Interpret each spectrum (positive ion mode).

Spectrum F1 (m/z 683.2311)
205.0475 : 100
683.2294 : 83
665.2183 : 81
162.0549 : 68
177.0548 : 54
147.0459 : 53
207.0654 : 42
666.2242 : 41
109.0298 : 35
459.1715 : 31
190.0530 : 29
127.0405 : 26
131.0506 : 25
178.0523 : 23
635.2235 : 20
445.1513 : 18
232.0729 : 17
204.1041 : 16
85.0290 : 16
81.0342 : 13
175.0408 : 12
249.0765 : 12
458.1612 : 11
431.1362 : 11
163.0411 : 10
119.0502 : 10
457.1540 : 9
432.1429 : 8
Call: Best ion formula, uncertain: C33H40NaO14+. This scan alone may not settle the call. Confidence 0.69. It comes off at 182 s.
Peak formulas, by exact mass: 81.0342 = C5H5O+; 85.0290 = C4H5O2+; 177.0548 = C10H9O3+; 205.0475 = C9H10NaO4+; 207.0654 = C11H11O4+; 232.0729 = C13H12O4+•; 249.0765 = C13H13O5+; 459.1715 = C17H31O14+; 665.2183 = C33H38NaO13+; 683.2294 = C33H40NaO14+ precursor

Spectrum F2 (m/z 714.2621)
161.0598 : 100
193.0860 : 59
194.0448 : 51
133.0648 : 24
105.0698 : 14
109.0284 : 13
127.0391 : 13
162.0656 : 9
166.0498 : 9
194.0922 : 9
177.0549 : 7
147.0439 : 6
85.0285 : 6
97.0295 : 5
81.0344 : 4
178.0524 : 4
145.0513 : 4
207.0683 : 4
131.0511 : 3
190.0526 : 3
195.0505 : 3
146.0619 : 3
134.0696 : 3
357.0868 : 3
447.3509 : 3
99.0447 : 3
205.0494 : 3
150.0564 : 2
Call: By mass alone: 105.0698 C8H9+, 85.0285 C4H5O2+. It comes off at 182 s.

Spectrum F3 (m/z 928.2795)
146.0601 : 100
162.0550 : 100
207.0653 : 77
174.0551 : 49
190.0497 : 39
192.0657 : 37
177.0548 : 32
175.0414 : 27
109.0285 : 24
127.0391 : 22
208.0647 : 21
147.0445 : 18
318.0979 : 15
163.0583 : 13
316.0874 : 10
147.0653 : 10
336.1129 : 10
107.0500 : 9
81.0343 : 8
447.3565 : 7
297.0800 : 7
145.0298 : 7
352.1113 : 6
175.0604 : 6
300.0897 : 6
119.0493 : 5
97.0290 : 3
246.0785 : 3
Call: By mass alone: 107.0500 C7H7O+, 81.0343 C5H5O+. It comes off at 183 s.

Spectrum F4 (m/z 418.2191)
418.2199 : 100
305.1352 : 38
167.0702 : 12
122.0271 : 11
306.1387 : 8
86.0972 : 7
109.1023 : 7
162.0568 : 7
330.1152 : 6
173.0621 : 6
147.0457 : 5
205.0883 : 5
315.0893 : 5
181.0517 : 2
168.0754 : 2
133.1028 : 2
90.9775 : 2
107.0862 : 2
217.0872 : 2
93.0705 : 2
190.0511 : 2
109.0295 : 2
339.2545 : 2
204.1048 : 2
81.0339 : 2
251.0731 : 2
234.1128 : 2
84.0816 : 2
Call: By mass alone: 107.0862 C8H11+, 86.0972 C5H12N+. Commonly read as 86.0972 (leucine or isoleucine immonium), though other structures fit. It comes off at 188 s.

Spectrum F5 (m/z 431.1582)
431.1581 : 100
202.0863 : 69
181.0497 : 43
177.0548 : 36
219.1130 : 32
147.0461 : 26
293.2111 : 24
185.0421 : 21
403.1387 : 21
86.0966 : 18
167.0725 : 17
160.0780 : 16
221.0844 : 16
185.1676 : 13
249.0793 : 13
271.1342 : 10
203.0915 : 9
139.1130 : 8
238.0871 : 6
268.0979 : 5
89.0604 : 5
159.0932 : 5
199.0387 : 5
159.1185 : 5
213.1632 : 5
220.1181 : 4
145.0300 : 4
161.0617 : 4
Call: By mass alone: 89.0604 C4H9O2+, 86.0966 C5H12N+. Commonly read as 86.0966 (leucine or isoleucine immonium), though other structures fit. It comes off at 196 s.

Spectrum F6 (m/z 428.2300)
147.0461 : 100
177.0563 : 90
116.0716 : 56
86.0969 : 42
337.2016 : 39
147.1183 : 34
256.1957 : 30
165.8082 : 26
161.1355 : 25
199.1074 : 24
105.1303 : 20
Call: The ion is C25H31N3NaO2+. Another ion of the same compound would help confirm this. It comes off at 208 s.

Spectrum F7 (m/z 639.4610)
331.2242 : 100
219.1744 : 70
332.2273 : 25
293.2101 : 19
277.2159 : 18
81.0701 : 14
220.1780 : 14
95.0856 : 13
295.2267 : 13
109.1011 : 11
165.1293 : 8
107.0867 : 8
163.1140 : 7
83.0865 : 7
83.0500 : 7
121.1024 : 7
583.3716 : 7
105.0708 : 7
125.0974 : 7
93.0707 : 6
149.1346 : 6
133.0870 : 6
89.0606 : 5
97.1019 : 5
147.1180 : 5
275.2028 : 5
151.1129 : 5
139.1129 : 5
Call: By mass alone: 109.1011 C8H13+, 105.0708 C8H9+, 97.1019 C7H13+, 95.0856 C7H11+, 93.0707 C7H9+, 89.0606 C4H9O2+, 83.0865 C6H11+, 83.0500 C5H7O+, 81.0701 C6H9+. It comes off at 335 s.

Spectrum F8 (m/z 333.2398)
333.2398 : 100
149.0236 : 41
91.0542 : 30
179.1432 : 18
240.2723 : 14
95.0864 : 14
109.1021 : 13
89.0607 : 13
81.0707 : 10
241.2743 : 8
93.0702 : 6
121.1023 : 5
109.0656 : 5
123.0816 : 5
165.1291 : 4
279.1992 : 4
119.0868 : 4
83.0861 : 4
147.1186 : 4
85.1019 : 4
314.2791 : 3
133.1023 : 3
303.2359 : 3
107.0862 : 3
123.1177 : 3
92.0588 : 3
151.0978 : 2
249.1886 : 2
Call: The ion is C19H34NaO3+. Another ion of the same compound would help confirm this. Confidence 0.97. It comes off at 340 s.
Peak formulas, by exact mass: 81.0707 = C6H9+; 83.0861 = C6H11+; 85.1019 = C6H13+; 91.0542 = C7H7+; 93.0702 = C7H9+; 95.0864 = C7H11+; 107.0862 = C8H11+; 109.0656 = C7H9O+; 109.1021 = C8H13+; 123.1177 = C9H15+; 179.1432 = C12H19O+; 333.2398 = C19H34NaO3+ precursor

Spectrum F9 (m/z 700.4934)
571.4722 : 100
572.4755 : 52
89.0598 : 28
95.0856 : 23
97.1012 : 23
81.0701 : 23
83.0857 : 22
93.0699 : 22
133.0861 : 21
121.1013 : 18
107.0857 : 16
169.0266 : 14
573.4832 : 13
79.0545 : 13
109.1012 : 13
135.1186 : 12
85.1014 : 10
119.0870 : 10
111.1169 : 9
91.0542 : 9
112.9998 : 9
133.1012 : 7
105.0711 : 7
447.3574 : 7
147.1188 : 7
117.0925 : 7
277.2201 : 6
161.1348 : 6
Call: Ion C38H71NO8P+, likely [M+NH4]+ of C38H67O8P; structure open. Confidence 0.89. It comes off at 345 s.
Peak formulas, by exact mass: 79.0545 = C6H7+; 81.0701 = C6H9+; 83.0857 = C6H11+; 85.1014 = C6H13+; 91.0542 = C7H7+; 93.0699 = C7H9+; 95.0856 = C7H11+; 97.1012 = C7H13+; 107.0857 = C8H11+; 109.1012 = C8H13+; 111.1169 = C8H15+; 112.9998 = CH6O4P+; 121.1013 = C9H13+; 133.1012 = C10H13+; 169.0266 = C4H10O5P+; 447.3574 = C25H52O4P+; 571.4722 = C37H63O4+
Ranked candidates for C38H67O8P [M+NH4]+: CCC=CCC=CCC=CCCCCCCCC(=O)OC(COC(=O)CCCCCCCC=CCCCCCC)COP(=O)(O)OC: 0.30; CCC=CCC=CCC=CCC=CCCCCCCC(=O)OC(COC(=O)CCCCCCCCCCCCC)COP(=O)(O)OC: 0.04; CCC=CCC=CCC=CCCCCCCCC(=O)OCC(COP(=O)(O)OC)OC(=O)CCCCCCCC=CCCCCCC (in silico): 0.03; not listed: 0.63

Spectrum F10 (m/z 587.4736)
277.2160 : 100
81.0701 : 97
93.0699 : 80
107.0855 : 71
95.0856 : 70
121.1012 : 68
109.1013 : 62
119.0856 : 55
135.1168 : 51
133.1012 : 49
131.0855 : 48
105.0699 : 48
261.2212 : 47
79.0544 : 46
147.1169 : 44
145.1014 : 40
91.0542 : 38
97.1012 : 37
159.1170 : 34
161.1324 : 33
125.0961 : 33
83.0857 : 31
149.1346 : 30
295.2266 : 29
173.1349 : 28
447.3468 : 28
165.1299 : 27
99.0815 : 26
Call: By mass alone: 161.1324 C12H17+, 159.1170 C12H15+, 147.1169 C11H15+, 145.1014 C11H13+, 135.1168 C10H15+, 133.1012 C10H13+, 131.0855 C10H11+, 121.1012 C9H13+, 119.0856 C9H11+, 109.1013 C8H13+, 107.0855 C8H11+, 105.0699 C8H9+, 99.0815 C6H11O+, 97.1012 C7H13+, 95.0856 C7H11+, 93.0699 C7H9+, 91.0542 C7H7+, 83.0857 C6H11+, 81.0701 C6H9+, 79.0544 C6H7+. Commonly read as 91.0542 (benzyl or tropylium), though other structures fit. It comes off at 347 s.

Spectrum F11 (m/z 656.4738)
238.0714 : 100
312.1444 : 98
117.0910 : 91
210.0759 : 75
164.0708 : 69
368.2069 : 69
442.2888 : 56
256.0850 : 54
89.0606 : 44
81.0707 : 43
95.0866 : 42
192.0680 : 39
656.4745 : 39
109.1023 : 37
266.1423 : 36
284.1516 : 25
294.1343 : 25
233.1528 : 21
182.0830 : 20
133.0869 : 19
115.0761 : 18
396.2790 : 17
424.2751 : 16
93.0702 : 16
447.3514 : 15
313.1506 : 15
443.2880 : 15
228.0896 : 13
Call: Best ion formula, uncertain: C36H66NO9+. Confidence 0.86. It comes off at 353 s.
Peak formulas, by exact mass: 81.0707 = C6H9+; 93.0702 = C7H9+; 115.0761 = C6H11O2+; 117.0910 = C6H13O2+; 164.0708 = C9H10NO2+; 210.0759 = C10H12NO4+; 233.1528 = C15H21O2+; 238.0714 = C11H12NO5+; 294.1343 = C15H20NO5+; 312.1444 = C15H22NO6+; 368.2069 = C19H30NO6+; 443.2880 = C23H41NO7+•; 656.4745 = C36H66NO9+ precursor

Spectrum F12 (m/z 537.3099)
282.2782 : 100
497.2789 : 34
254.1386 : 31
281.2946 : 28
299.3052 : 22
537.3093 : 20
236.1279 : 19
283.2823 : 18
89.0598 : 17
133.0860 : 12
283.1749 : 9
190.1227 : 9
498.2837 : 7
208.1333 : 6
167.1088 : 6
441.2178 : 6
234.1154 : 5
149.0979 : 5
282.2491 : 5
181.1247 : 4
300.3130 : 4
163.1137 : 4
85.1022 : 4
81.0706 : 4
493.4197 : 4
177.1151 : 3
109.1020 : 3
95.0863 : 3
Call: Best ion formula, uncertain: C31H47NaO4P+. Another ion of the same compound would help confirm this. It comes off at 354 s.

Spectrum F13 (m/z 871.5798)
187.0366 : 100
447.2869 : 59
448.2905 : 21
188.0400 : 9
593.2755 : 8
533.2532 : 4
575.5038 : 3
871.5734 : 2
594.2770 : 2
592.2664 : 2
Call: Best ion formula, uncertain: C56H80NaO6+. Another ion of the same compound would help confirm this. Confidence 0.80. It comes off at 363 s.
Peak formulas, by exact mass: 187.0366 = C9H8NaO3+

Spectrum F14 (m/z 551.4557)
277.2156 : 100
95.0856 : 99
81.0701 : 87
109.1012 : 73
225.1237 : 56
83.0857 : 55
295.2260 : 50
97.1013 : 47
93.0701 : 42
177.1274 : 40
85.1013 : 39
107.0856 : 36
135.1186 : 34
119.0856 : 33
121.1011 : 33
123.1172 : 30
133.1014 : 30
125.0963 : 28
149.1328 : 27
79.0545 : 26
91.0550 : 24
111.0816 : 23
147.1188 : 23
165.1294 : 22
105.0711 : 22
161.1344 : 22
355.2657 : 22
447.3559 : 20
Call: By mass alone: 149.1328 C11H17+, 133.1014 C10H13+, 123.1172 C9H15+, 121.1011 C9H13+, 119.0856 C9H11+, 109.1012 C8H13+, 107.0856 C8H11+, 97.1013 C7H13+, 95.0856 C7H11+, 93.0701 C7H9+, 91.0550 C7H7+, 85.1013 C6H13+, 83.0857 C6H11+, 81.0701 C6H9+, 79.0545 C6H7+. Commonly read as 91.0550 (benzyl or tropylium), though other structures fit. It comes off at 363 s.

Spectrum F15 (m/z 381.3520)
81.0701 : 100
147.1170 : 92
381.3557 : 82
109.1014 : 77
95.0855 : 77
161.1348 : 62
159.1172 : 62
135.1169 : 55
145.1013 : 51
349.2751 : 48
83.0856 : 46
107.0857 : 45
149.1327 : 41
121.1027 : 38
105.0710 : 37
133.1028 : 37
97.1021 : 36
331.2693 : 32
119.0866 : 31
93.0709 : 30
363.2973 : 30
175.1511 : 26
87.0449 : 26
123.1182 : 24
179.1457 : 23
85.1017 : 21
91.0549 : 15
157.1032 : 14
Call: By mass alone: 159.1172 C12H15+, 149.1327 C11H17+, 147.1170 C11H15+, 145.1013 C11H13+, 135.1169 C10H15+, 109.1014 C8H13+, 107.0857 C8H11+, 97.1021 C7H13+, 95.0855 C7H11+, 93.0709 C7H9+, 91.0549 C7H7+, 87.0449 C4H7O2+, 85.1017 C6H13+, 83.0856 C6H11+, 81.0701 C6H9+. Candidate ion formulas, none certain: C28H45+, score 0.44. It comes off at 369 s.

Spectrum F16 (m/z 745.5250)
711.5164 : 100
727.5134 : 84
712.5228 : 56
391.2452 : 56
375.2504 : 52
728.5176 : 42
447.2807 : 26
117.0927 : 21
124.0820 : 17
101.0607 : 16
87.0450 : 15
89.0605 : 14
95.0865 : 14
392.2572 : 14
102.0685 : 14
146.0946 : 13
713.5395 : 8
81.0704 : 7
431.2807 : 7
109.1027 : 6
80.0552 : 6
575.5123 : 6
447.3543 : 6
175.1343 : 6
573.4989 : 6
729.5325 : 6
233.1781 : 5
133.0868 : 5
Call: Precursor loses H2O to 727.5134. By mass alone: 133.0868 C6H13O3+, 101.0607 C5H9O2+, 95.0865 C7H11+, 89.0605 C4H9O2+, 87.0450 C4H7O2+, 81.0704 C6H9+. It comes off at 380 s.

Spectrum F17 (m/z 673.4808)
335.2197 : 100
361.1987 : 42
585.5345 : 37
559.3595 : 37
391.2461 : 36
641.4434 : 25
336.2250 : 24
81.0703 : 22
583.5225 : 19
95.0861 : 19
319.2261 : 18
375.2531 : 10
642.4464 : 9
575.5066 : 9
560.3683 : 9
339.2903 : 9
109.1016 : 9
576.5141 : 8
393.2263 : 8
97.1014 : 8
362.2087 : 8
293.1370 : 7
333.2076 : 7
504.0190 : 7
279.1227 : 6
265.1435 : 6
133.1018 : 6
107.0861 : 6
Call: Ion C37H70O8P+, likely [M+H]+ of C37H69O8P; structure open. This scan alone may not settle the call. Confidence 0.72. It comes off at 380 s.
Peak formulas, by exact mass: 81.0703 = C6H9+; 95.0861 = C7H11+; 97.1014 = C7H13+; 107.0861 = C8H11+; 109.1016 = C8H13+; 133.1018 = C10H13+; 265.1435 = C15H21O4+; 279.1227 = C15H19O5+; 293.1370 = C16H21O5+; 319.2261 = C20H31O3+; 333.2076 = C20H29O4+; 335.2197 = C20H31O4+; 339.2903 = C21H39O3+; 361.1987 = C14H34O8P+; 575.5066 = C37H67O4+

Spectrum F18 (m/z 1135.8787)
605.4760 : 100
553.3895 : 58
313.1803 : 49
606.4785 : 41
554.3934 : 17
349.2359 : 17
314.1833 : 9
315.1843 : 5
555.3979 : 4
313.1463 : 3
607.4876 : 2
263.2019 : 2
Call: Best ion formula, uncertain: C69H120N2O8P+. Some main peaks are unassigned, so the spectrum may be mixed. It comes off at 396 s.

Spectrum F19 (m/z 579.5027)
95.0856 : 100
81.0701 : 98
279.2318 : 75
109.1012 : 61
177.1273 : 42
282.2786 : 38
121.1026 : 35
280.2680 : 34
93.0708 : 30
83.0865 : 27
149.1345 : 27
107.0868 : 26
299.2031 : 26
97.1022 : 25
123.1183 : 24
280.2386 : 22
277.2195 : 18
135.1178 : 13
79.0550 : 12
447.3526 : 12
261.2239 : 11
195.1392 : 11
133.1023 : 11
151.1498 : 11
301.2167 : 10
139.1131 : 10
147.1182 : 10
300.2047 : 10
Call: Best ion formula, uncertain: C36H67O5+. Confidence 0.53. It comes off at 398 s.
Peak formulas, by exact mass: 79.0550 = C6H7+; 81.0701 = C6H9+; 83.0865 = C6H11+; 93.0708 = C7H9+; 95.0856 = C7H11+; 109.1012 = C8H13+; 135.1178 = C10H15+; 177.1273 = C12H17O+; 195.1392 = C12H19O2+; 279.2318 = C18H31O2+; 301.2167 = C20H29O2+

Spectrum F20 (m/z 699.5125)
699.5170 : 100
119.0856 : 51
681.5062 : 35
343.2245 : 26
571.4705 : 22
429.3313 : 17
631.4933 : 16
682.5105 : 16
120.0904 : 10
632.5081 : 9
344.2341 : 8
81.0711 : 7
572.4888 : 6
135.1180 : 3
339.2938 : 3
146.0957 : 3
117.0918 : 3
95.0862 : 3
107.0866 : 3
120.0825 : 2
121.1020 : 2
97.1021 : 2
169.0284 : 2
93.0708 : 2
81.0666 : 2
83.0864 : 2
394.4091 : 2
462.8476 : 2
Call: By mass alone: 146.0957 C10H12N+, 119.0856 C9H11+, 117.0918 C6H13O2+, 95.0862 C7H11+. It comes off at 401 s.

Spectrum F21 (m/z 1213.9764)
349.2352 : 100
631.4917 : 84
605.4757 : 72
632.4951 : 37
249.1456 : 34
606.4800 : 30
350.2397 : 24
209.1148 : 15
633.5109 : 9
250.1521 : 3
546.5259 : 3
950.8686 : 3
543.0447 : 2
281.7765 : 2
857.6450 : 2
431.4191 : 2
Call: The ion is C74H133O12+. Another ion of the same compound would help confirm this. Some main peaks are unassigned, so the spectrum may be mixed. It comes off at 407 s.

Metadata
Species: Zea mays with Bacillus subtilis
Mass spectrometer: Q-Exactive
Preparation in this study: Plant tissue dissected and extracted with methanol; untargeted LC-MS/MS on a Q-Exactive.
This injection: treatment: Bacillus subtilis inoculation; material: corn plant tissue; extract: methanol
Study: Corn-Bacillus Interaction V
Accession: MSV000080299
